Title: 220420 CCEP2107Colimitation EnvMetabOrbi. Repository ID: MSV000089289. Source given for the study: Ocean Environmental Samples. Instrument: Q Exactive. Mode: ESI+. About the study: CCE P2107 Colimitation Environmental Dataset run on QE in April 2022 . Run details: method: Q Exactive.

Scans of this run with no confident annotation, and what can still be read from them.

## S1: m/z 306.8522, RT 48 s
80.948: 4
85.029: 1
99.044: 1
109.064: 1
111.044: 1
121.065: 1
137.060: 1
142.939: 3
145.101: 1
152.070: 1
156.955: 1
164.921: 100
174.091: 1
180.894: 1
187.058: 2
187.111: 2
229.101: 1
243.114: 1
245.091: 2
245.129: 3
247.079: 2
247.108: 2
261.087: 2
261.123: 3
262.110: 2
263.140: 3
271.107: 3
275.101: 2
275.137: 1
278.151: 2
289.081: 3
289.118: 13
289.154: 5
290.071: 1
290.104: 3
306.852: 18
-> Likely inorganic or metal-containing ion. Confidence 0.80.

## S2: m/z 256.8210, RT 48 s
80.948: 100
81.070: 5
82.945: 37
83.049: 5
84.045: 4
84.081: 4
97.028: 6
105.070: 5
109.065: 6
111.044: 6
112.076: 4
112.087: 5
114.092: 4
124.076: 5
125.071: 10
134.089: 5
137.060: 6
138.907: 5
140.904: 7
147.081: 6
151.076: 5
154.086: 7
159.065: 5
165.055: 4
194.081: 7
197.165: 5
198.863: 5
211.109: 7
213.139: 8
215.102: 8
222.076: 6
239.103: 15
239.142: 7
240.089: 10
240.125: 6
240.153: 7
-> Likely inorganic or metal-containing ion. This scan alone may not settle the call. Confidence 0.78.

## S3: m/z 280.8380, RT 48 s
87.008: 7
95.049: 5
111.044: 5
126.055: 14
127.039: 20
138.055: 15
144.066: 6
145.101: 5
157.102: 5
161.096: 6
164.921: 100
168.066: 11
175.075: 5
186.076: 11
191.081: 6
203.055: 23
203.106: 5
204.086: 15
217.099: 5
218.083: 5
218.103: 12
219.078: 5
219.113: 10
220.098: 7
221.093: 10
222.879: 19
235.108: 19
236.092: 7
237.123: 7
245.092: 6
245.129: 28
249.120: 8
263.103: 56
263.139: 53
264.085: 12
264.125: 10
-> Likely inorganic or metal-containing ion. This scan alone may not settle the call. Confidence 0.78.

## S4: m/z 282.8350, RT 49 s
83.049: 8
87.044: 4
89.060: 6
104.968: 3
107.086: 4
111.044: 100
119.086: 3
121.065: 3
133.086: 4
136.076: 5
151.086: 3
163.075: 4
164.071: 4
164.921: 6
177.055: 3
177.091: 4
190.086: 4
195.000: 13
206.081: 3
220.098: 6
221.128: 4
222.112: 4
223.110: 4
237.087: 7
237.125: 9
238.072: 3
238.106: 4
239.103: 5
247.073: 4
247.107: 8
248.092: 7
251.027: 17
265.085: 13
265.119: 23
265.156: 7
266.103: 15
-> Likely inorganic or metal-containing ion. This scan alone may not settle the call. Confidence 0.78.

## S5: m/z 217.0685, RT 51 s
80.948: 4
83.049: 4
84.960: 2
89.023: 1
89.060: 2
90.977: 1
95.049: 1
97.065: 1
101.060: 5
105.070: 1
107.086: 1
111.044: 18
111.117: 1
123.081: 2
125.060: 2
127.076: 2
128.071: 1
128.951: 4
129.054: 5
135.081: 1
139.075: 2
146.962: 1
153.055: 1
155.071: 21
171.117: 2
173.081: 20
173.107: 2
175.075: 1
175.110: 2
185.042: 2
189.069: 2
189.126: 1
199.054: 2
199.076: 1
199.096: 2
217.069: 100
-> Composition C7H14NaO6+; not identified further. This scan alone may not settle the call.

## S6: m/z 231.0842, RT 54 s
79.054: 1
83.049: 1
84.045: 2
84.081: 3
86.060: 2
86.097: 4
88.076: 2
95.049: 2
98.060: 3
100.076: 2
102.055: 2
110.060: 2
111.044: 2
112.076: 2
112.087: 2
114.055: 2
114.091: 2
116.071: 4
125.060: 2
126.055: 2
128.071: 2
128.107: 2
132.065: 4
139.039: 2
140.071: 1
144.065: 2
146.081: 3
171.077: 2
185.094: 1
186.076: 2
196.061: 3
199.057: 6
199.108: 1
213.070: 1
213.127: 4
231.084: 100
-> Mass differences fit CH4O to 199.057. Fragments with one fitting formula: 171.077 C7H11N2O3+, 112.087 C5H10N3+, 111.044 C6H7O2+, 100.076 C5H10NO+, 98.060 C5H8NO+, 88.076 C4H10NO+, 86.060 C4H8NO+, 84.081 C5H10N+.

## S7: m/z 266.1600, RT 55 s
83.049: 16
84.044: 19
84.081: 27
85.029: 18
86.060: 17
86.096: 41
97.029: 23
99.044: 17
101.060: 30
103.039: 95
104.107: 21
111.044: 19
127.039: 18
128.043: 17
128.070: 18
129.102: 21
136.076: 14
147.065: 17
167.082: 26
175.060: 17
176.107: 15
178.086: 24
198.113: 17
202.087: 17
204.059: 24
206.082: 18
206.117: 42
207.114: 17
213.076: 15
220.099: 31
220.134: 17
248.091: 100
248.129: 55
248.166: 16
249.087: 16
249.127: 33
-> Reads as magnesium adduct ion (MgC14H23N2Na+). Confidence 0.64.

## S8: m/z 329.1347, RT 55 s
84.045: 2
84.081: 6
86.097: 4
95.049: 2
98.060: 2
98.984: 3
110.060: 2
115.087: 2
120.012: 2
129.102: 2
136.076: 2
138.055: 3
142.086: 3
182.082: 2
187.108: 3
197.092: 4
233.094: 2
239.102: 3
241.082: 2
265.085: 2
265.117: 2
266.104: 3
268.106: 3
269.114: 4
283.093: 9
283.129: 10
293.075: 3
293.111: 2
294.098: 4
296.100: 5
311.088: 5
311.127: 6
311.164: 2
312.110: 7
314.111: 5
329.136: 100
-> Mass differences fit H2O + NH3 to 294.098, CH2O2 to 283.129, C2H6O to 283.093, C2H4O2 to 269.114. Ion C14H21N2O7+, likely [M+H]+ of C14H20N2O7; structure open. Likely class: Carboxylic acids and derivatives. Confidence 0.83.
